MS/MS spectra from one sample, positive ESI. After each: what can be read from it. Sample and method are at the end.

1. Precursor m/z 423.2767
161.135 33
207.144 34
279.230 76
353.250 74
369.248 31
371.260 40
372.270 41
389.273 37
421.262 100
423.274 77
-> Losses from the precursor: 3 H2O to 369.248. RT = 364 s

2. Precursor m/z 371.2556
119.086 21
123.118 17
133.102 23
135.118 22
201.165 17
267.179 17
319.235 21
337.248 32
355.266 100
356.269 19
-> Ion formula C24H35O3+; adduct and structure open. This scan alone may not settle the call. RT = 366 s

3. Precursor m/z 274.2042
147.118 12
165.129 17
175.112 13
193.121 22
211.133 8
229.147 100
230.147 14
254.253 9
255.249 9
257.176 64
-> Ion formula probably C14H28NO4+. This scan alone may not settle the call. RT = 371 s

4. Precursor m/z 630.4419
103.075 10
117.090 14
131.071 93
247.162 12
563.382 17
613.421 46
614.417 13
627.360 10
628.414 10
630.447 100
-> Ion formula probably C30H64NO12+. This scan alone may not settle the call. RT = 374 s.
Peak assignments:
  103.075: C5H11O2+
  117.090: C6H13O2+
  131.071: C6H11O3+
  563.382: C29H55O10+ (loss of CH9NO2)
  613.421: C30H61O12+ (loss of NH3)
  614.417: C29H60NO12+ (loss of CH4)
  630.447: C30H64NO12+ (precursor)

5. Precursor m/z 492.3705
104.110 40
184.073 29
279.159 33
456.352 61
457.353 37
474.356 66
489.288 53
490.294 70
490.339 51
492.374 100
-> Losses from the precursor: 2 H2O to 456.352. RT = 374 s

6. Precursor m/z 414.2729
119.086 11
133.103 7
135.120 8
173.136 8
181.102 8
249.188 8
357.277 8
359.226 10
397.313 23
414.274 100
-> Fragments with one fitting formula: 133.103 C10H13+, 119.086 C9H11+. RT = 384 s

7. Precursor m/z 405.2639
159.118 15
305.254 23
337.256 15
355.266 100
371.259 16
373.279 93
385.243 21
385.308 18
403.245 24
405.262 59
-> Ion formula probably C24H37O5+. RT = 390 s

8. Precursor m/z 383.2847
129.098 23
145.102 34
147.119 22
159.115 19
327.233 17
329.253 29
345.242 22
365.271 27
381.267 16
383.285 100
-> Losses from the precursor: 3 H2O to 329.253. Fragments with one fitting formula: 145.102 C11H13+. RT = 397 s

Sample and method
Organism or sample type: Mus musculus
Mass spectrometer: maXis
Treatment: high-fat diet
Method: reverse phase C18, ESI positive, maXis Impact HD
Strain: C57Bl/6
Material: feces
Antibiotics: none
Genotype: Cd8a knockout
Extract: ethanol-water (9:1)
Time: 11 months
Health: NASH, HCC, CD8KO
Dataset: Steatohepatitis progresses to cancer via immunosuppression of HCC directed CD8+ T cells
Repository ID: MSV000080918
